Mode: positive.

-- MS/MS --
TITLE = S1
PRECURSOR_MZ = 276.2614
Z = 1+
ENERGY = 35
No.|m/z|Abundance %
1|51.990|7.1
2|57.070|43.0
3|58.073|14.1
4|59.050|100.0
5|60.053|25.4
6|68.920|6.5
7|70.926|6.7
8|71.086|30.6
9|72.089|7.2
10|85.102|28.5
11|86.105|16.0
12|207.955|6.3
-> Likely formula C16H34O3 ([M+H]+, ion C16H35O3+). The selected precursor is its M+1 isotope peak. Retention 5.3 min.

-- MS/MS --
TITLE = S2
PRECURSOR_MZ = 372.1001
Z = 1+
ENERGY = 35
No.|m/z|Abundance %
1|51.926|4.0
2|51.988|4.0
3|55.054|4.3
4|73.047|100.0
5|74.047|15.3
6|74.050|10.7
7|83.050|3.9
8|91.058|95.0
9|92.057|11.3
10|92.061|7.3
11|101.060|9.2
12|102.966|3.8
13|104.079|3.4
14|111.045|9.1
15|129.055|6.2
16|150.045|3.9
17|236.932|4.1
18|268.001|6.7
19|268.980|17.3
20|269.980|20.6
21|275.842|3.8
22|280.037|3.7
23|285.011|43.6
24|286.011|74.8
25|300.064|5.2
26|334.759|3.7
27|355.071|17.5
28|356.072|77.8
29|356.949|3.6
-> By mass alone: 129.055 C6H9O3+, 111.045 C6H7O2+, 101.060 C5H9O2+. No confident formula. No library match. Retention 5.3 min.

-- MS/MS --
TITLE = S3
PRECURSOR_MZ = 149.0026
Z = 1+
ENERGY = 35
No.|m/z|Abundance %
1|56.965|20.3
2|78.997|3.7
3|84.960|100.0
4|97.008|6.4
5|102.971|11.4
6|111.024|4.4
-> Reads as calcium adduct ion (CaC5H5N2O+). Retention 5.2 min.

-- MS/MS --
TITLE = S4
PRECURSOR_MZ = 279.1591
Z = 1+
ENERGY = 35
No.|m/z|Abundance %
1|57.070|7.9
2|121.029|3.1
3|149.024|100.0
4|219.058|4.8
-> [M+H]+ of C16H22O4; probably Dibutyl phthalate, CCCCOC(=O)c1ccccc1C(=O)OCCCC or a near isomer. Class: Benzene and substituted derivatives. Retention 5.2 min.
Structure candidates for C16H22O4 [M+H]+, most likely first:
  Dibutyl phthalate, CCCCOC(=O)c1ccccc1C(=O)OCCCC: 82%
  Diisobutyl phthalate, CC(C)COC(=O)c1ccccc1C(=O)OCC(C)C: 6%
  none of these: 12%
Peak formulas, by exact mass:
  149.024: C8H5O3+
  57.070: C4H9+

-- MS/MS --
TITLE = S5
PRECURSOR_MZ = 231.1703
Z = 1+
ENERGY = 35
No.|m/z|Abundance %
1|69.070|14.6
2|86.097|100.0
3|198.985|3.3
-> [M+H]+ of C11H22N2O3; a weak lead is H-Ile-Val-OH, CCC(C)C(N)C(=O)NC(C(=O)O)C(C)C or something close to it. Class: Carboxylic acids and derivatives. Retention 5.2 min.
Structure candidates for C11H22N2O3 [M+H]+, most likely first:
  H-Ile-Val-OH, CCC(C)C(N)C(=O)NC(C(=O)O)C(C)C: 52%
  Leucylvaline, CC(C)CC(N)C(=O)NC(C(=O)O)C(C)C: 6%
  none of these: 42%
Peak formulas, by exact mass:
  86.097: C5H12N+
  69.070: C5H9+

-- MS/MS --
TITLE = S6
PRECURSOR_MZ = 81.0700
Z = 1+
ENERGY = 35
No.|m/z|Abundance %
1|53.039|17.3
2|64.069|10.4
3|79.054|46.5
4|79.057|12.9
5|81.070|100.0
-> The ion is C6H9+. May be an in-source fragment. Retention 5.2 min.

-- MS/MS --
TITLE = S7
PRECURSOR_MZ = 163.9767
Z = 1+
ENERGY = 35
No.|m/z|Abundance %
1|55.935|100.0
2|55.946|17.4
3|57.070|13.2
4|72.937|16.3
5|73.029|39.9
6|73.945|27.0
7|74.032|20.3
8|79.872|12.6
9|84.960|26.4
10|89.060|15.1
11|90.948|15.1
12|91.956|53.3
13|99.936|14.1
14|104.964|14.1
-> Likely inorganic or metal-containing ion. Retention 5.2 min.

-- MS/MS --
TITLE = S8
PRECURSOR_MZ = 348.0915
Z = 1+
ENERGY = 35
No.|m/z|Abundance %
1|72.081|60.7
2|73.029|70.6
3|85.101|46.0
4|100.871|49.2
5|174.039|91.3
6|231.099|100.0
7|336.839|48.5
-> Best ion formula, uncertain: C12H15N5NaO6+. This ion alone may not settle the call. Retention 5.2 min.
Peak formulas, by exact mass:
  231.099: C9H15N2O5+
  85.101: C6H13+
  73.029: C3H5O2+
  72.081: C4H10N+

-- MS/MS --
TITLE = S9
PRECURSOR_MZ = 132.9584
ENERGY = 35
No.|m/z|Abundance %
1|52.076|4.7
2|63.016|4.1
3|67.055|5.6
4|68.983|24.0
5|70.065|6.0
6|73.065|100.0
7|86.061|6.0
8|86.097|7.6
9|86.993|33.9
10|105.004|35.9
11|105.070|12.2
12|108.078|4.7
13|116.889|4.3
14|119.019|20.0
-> No confident formula. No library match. Retention 5.3 min.

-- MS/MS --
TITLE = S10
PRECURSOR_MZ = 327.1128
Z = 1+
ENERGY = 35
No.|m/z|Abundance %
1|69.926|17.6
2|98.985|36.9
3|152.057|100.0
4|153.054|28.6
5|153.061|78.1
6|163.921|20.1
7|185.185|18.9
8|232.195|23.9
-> Best ion formula, uncertain: C12H16N5O6+. The selected precursor is its M+1 isotope peak. Retention 5.2 min.

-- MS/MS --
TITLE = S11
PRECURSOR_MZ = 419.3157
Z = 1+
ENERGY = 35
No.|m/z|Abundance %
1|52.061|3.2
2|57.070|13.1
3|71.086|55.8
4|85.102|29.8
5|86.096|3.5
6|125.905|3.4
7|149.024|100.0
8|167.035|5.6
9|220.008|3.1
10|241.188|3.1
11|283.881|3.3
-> Candidate ion formulas, none certain: C26H43O4+ (60% of fragment height). Top candidate: [M+H]+ of C26H42O4. If C26H43O4+: fragment formulas: 167.035 C8H7O4+, 149.024 C8H5O3+, 85.102 C6H13+, 71.086 C5H11+, 57.070 C4H9+. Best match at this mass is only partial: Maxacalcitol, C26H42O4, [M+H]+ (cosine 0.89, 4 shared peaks). Retention 5.2 min.

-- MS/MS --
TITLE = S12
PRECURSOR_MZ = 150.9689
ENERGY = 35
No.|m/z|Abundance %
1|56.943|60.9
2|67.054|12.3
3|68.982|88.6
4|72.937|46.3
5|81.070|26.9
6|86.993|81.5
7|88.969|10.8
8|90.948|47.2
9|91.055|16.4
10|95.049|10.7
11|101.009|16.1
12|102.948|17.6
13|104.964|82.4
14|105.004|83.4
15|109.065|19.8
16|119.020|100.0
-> Reads as iron adduct ion (FeC2H7O4+). Retention 5.3 min.

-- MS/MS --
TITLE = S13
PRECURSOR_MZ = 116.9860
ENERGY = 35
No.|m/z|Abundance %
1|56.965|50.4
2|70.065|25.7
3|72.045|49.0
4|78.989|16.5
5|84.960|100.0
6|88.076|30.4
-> Likely inorganic or metal-containing ion. A better scan would help confirm this. Retention 5.2 min.

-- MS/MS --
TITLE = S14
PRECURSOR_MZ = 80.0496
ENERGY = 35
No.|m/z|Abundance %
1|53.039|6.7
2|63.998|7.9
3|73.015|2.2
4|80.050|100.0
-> Best ion formula, uncertain: C5H6N+. Retention 5.3 min.

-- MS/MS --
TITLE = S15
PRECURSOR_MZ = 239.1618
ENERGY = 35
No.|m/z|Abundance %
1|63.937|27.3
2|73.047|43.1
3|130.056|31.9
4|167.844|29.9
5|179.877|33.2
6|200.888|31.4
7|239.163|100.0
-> Likely siloxane background ion. A better scan would help confirm this. The spectrum may be mixed. Retention 5.3 min.

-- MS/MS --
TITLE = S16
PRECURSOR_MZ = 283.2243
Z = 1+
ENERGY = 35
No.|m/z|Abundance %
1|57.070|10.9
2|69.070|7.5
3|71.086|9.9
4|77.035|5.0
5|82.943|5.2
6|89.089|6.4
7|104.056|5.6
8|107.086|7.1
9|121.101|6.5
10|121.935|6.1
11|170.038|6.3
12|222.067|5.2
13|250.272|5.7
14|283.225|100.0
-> The ion is C15H32NaO3+. This ion alone may not settle the call. Retention 5.2 min.

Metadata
Organism: Vibrio cholerae
Mass spectrometer: Thermo Fusion Orbitrap
Strain: N16961 background
Material: bacterial cells
Method: rp pos
Dataset: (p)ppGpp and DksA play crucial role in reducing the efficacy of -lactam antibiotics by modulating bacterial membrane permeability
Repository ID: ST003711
